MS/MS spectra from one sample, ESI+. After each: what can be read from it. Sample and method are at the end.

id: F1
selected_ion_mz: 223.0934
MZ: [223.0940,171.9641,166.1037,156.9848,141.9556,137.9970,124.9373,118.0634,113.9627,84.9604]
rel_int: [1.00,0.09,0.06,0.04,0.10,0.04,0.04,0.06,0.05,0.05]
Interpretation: Ion formula probably C10H16NaO4+. This scan alone may not settle the call. It comes off at 1.5 min.

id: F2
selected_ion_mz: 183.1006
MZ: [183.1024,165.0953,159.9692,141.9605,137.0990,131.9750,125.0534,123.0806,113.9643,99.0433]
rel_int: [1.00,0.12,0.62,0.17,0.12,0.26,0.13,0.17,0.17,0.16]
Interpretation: The ion is C10H15O3+. This scan alone may not settle the call. Much of the strong signal is not assigned to this ion. It comes off at 1.6 min.

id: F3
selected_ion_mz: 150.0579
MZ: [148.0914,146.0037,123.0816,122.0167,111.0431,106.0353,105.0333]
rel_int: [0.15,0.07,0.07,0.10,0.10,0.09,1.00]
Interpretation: Ion formula probably C5H12NO2S+. This scan alone may not settle the call. It comes off at 1.6 min.

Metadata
Organism or sample type: Homo sapiens
Instrument: maXis
Study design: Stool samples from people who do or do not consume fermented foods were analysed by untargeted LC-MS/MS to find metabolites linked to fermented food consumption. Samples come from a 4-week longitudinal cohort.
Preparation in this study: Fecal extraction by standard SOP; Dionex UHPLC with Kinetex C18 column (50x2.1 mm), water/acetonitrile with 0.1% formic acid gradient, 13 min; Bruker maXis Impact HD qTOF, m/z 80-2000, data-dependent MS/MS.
Sample metadata: material: feces
Title: Danone fermentation study
